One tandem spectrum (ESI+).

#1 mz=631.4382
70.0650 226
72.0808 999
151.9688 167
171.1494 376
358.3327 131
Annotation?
Ion formula probably C30H59N6O8+. A better scan would help confirm this. RT 3.3 min. Energy setting: 50.
Chance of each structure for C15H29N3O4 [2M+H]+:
- CC(C)C(N)C(=O)NC(C(=O)NC(C(=O)O)C(C)C)C(C)C (0.30)
- other (0.70)

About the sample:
Organism: Escherichia coli
Mass spectrometer: Thermo Orbitrap Exploris 240
Time: 0 h
Strain: clinical isolate
Dose: 4x MIC
Material: culture supernatant
Title: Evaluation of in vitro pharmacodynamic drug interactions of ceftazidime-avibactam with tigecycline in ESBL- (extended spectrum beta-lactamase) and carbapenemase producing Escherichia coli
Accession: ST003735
